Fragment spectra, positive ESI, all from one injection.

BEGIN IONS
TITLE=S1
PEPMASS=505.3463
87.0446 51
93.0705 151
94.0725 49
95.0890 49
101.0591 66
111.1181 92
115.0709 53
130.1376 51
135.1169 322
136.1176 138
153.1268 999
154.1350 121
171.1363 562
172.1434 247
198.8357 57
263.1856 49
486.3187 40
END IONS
Likely Rha-C10-C10, CCCCCCCC(CC(=O)O)OC(=O)CC(CCCCCCC)OC1OC(C)C(O)C(O)C1O or a close isomer (C26H48O9, [M+H]+). Class: Fatty Acyls. It comes off at 5.0 min.
Possible structures for C26H48O9 [M+H]+ (probability): Rha-C10-C10, CCCCCCCC(CC(=O)O)OC(=O)CC(CCCCCCC)OC1OC(C)C(O)C(O)C1O (0.77); not listed (0.23)
Fragment ions: 87.0446 = C4H7O2+; 93.0705 = C7H9+; 101.0591 = C5H9O2+; 111.1181 = C8H15+; 135.1169 = C10H15+; 153.1268 = C10H17O+; 171.1363 = C10H19O2+; 263.1856 = C13H27O5+

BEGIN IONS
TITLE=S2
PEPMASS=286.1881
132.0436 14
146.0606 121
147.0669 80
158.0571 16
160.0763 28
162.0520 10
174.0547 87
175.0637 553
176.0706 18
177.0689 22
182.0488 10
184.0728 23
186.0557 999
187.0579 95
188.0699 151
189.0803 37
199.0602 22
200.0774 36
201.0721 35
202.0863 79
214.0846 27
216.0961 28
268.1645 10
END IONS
Probably not a sample metabolite as such: calcium adduct ion, CaC15H29NNa+. It comes off at 5.0 min.

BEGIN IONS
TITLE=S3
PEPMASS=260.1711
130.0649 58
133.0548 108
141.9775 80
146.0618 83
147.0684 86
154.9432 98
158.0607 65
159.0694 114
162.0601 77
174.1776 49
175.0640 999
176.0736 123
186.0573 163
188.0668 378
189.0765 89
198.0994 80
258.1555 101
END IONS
Probably not a sample metabolite as such: calcium adduct ion, CaC15H26N+. A better scan would help confirm this. It comes off at 5.1 min.

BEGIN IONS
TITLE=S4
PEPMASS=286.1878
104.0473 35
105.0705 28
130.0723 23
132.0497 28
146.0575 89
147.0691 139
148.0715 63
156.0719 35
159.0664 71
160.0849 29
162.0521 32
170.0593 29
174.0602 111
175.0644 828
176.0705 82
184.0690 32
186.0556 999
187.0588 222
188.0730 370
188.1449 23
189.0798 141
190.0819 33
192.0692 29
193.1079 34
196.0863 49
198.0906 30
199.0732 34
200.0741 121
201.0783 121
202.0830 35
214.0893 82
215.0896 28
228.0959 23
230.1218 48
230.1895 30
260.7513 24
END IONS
Probably not a sample metabolite as such: calcium adduct ion, CaC15H29NNa+. It comes off at 5.1 min.

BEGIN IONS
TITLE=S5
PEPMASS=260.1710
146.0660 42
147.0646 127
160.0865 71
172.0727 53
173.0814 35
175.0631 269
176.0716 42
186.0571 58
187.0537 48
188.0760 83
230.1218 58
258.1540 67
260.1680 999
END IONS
Probably not a sample metabolite as such: calcium adduct ion, CaC15H26N+. A better scan would help confirm this. It comes off at 5.1 min.

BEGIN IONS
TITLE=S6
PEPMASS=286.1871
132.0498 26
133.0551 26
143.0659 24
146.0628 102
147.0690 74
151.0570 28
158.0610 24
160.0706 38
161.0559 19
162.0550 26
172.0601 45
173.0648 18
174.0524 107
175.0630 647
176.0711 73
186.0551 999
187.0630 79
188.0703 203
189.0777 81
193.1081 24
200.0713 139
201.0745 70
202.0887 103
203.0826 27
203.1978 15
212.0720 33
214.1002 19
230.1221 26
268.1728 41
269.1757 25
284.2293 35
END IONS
Probably not a sample metabolite as such: calcium adduct ion, CaC15H29NNa+. It comes off at 5.2 min.

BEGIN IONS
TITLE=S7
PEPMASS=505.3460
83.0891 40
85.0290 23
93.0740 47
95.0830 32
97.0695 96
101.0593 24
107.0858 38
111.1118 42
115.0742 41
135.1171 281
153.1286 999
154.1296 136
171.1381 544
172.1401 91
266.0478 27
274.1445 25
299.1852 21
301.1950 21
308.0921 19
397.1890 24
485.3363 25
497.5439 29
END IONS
Likely Rha-C10-C10, CCCCCCCC(CC(=O)O)OC(=O)CC(CCCCCCC)OC1OC(C)C(O)C(O)C1O or a close isomer (C26H48O9, [M+H]+). Class: Fatty Acyls. It comes off at 5.2 min.
Possible structures for C26H48O9 [M+H]+ (probability): Rha-C10-C10, CCCCCCCC(CC(=O)O)OC(=O)CC(CCCCCCC)OC1OC(C)C(O)C(O)C1O (0.79); not listed (0.21)
Fragment ions: 115.0742 = C6H11O2+; 135.1171 = C10H15+; 153.1286 = C10H17O+; 171.1381 = C10H19O2+

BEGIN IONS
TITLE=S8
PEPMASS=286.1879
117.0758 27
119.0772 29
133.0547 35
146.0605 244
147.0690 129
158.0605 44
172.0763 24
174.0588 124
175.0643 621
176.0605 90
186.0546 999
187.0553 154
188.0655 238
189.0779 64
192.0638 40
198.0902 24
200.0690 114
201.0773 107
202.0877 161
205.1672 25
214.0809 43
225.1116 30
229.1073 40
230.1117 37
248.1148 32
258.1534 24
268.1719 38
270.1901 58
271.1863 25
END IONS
Probably not a sample metabolite as such: calcium adduct ion, CaC15H29NNa+. It comes off at 5.3 min.

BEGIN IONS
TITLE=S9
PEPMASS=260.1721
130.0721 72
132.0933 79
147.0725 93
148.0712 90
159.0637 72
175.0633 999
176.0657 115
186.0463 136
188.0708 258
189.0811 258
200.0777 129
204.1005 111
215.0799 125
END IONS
Probably not a sample metabolite as such: calcium adduct ion, CaC15H26N+. A better scan would help confirm this. It comes off at 5.3 min.

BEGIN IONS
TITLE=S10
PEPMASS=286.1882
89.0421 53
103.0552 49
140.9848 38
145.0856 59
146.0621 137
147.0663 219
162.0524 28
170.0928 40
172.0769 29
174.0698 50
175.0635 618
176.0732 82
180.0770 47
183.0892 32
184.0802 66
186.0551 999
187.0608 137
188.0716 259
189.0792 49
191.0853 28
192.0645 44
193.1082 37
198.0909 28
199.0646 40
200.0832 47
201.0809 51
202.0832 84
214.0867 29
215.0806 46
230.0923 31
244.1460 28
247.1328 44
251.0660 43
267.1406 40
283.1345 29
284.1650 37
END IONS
Probably not a sample metabolite as such: calcium adduct ion, CaC17H28N+. A better scan would help confirm this. It comes off at 5.3 min.

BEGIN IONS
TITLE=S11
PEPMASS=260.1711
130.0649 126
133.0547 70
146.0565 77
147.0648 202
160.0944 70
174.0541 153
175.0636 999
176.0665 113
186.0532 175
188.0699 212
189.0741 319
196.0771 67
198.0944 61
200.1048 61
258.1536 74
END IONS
Probably not a sample metabolite as such: calcium adduct ion, CaC15H26N+. A better scan would help confirm this. It comes off at 5.4 min.

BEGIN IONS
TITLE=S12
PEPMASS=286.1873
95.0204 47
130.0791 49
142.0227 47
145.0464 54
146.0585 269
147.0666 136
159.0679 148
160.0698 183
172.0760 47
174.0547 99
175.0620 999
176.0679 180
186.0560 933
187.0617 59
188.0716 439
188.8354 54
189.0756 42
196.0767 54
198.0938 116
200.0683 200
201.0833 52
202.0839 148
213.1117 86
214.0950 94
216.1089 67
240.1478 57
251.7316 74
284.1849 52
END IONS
Probably not a sample metabolite as such: calcium adduct ion, CaC15H29NNa+. It comes off at 5.4 min.

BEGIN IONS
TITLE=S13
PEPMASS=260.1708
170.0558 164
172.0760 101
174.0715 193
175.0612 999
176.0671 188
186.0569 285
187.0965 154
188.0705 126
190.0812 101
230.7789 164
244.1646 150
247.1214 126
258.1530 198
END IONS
Probably not a sample metabolite as such: calcium adduct ion, CaC15H26N+. A better scan would help confirm this. It comes off at 5.4 min.

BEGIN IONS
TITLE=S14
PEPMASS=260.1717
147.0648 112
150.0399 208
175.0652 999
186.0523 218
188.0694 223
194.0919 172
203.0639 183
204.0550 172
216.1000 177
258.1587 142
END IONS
Probably not a sample metabolite as such: calcium adduct ion, CaC15H26N+. A better scan would help confirm this. It comes off at 5.5 min.

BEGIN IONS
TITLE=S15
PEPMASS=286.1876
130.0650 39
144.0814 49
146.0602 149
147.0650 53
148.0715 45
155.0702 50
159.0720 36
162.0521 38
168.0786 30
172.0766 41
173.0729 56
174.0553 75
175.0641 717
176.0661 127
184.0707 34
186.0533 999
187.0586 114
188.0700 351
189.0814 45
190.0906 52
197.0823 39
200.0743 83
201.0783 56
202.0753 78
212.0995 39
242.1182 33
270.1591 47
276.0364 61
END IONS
Probably not a sample metabolite as such: calcium adduct ion, CaC17H28N+. It comes off at 5.5 min.

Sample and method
Source: Pseudomonas aeruginosa
Mass spectrometer: microTOF LC
Run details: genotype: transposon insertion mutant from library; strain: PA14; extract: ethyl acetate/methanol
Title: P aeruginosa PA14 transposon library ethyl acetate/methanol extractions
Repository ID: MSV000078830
